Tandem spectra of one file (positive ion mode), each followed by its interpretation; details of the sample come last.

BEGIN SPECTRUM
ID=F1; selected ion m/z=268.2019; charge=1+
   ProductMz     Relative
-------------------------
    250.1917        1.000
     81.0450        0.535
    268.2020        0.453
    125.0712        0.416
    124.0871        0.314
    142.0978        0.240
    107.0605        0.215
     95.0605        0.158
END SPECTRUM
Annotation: Neutral losses: H2O to 250.1917. [M+H]+ of C14H25N3O2; best candidate, uncertain: CCCCCCCC(=O)NC(CO)Cc1cnc[nH]1. Likely class: Fatty Acyls. RT = 8.3 min.
Chance of each structure for C14H25N3O2 [M+H]+: CCCCCCCC(=O)NC(CO)Cc1cnc[nH]1: 0.64; something else: 0.36

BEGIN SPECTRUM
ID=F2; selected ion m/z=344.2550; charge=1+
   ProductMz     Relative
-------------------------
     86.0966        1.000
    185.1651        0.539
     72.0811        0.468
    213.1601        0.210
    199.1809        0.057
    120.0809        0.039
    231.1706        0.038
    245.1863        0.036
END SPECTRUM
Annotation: Tentatively Val-Leu-Ile, CCC(C)C(NC(=O)C(CC(C)C)NC(=O)C(N)C(C)C)C(=O)O or a related isomer (C17H33N3O4, [M+H]+). Likely class: Polypeptides. RT = 8.1 min.
Chance of each structure for C17H33N3O4 [M+H]+: Val-Ile-Ile, CCC(C)C(NC(=O)C(NC(=O)C(N)C(C)C)C(C)CC)C(=O)O: 0.06; Val-Ile-Leu, CCC(C)C(NC(=O)C(N)C(C)C)C(=O)NC(CC(C)C)C(=O)O: 0.04; Val-Leu-Ile, CCC(C)C(NC(=O)C(CC(C)C)NC(=O)C(N)C(C)C)C(=O)O: 0.03; something else: 0.87

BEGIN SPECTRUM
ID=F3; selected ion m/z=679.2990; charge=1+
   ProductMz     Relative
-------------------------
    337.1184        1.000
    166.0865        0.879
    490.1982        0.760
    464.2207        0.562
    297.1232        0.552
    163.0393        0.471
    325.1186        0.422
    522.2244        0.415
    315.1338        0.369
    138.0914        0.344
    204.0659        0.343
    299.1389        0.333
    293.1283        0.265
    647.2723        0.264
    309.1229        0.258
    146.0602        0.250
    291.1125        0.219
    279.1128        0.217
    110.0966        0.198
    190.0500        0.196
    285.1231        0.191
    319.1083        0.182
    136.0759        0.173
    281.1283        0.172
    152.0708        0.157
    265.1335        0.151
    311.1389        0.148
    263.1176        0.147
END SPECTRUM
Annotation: Neutral losses: CH4O to 647.2723. [M+H]+ of C35H42N4O10; best candidate, uncertain: Hv-NCC-1, COC(=O)C1C(=O)c2c([nH]c(Cc3[nH]c(C=O)c(C)c3CCO)c2C)C1c1[nH]c(CC2NC(=O)C(C(O)CO)=C2C)c(C)c1CCC(=O)O. RT = 8.6 min.
Chance of each structure for C35H42N4O10 [M+H]+: Hv-NCC-1, COC(=O)C1C(=O)c2c([nH]c(Cc3[nH]c(C=O)c(C)c3CCO)c2C)C1c1[nH]c(CC2NC(=O)C(C(O)CO)=C2C)c(C)c1CCC(=O)O: 0.58; something else: 0.42

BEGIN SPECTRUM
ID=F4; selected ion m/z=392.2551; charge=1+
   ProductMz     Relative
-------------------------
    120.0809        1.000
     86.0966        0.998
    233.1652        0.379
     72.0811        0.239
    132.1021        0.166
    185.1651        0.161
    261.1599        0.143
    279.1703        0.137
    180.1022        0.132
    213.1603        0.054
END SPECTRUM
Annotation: Tentatively Phe-Leu-Ile, CCC(C)C(NC(=O)C(CC(C)C)NC(=O)C(N)Cc1ccccc1)C(=O)O or a related isomer (C21H33N3O4, [M+H]+). Likely class: Polypeptides. RT = 8.6 min

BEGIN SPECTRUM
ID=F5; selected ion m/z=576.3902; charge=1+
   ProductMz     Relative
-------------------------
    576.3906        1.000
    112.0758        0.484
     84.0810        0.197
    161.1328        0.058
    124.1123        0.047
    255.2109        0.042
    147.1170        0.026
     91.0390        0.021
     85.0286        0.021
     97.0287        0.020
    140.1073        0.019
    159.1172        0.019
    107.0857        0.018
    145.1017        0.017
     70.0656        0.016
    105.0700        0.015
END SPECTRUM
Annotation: Ion formula probably C33H54NO7+. RT = 8.3 min

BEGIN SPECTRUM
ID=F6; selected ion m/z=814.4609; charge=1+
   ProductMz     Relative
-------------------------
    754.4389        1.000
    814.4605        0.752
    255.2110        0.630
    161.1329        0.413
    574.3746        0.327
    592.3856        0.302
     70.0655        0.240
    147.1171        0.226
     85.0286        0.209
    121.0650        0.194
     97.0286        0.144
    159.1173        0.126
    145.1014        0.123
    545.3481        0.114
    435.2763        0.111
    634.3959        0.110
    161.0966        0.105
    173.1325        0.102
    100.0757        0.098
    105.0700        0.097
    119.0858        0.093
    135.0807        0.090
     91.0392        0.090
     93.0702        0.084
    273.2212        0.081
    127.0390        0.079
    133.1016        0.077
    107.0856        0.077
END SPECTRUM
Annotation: Neutral losses: C2H4O2 to 754.4389, C6H12O6 to 634.3959. Likely formula C41H67NO15 ([M+H]+, ion C41H68NO15+). Likely class: Steroids and steroid derivatives. RT = 8.3 min

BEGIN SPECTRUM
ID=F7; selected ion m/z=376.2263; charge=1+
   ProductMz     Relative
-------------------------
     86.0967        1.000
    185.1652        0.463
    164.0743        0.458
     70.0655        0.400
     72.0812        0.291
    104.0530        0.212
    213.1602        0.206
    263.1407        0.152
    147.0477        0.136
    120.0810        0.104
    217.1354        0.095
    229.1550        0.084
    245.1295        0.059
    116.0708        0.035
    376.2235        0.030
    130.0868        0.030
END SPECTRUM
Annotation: Fragments with one fitting formula: 120.0810 C8H10N+, 86.0967 C5H12N+, 72.0812 C4H10N+, 70.0655 C4H8N+. Often a marker: 86.0967 (leucine or isoleucine immonium), 70.0655 (proline immonium); isomers are possible. Formula candidates: C17H34N3O4S+ (score 0.38, explains 87%). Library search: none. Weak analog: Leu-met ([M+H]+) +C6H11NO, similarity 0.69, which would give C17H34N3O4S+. RT = 8.2 min

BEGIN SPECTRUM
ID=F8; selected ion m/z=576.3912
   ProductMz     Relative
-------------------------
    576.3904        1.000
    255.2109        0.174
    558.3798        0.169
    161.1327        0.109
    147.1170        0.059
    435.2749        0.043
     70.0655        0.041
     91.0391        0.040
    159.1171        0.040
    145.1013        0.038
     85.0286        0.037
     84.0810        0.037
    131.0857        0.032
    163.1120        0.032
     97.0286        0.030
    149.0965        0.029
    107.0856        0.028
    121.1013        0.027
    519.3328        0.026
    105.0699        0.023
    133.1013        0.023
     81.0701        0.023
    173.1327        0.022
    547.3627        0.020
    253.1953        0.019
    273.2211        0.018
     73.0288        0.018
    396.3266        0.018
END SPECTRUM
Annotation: Neutral losses: H2O to 558.3798, C6H12O6 to 396.3266. Assigned ions: 558.3798 C33H52NO6+, 435.2749 C25H39O6+, 255.2109 C19H27+, 161.1327 C12H17+, 147.1170 C11H15+, 70.0655 C4H8N+. Likely formula C33H53NO7 ([M+H]+, ion C33H54NO7+). RT = 8.6 min.
Chance of each structure for C33H53NO7 [M+H]+: 3beta-{O-glucopyranosyloxy}-22alphaN-spirosol-5-ene, CC1CCC2(NC1)OC1CC3C4CC=C5CC(OC6OC(CO)C(O)C(O)C6O)CCC5(C)C4CCC3(C)C1C2C: 0.07; CC1C=CC2(NC1)OC1CC3C4CCC5CC(OC6OC(CO)C(O)C(O)C6O)CCC5(C)C4CCC3(C)C1C2C (in silico): 0.06; something else: 0.87

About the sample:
Sample origin: Solanum lycopersicum
MS platform: Q Exactive
Study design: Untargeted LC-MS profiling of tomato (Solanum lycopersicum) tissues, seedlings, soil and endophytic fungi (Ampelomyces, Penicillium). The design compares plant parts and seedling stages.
This injection: method: Scherzo column, positive ESI, Q Exactive; material: Locular Tissue; extract: methanol-water (1:1)
Dataset: Tomato Endophyte Positive Mode
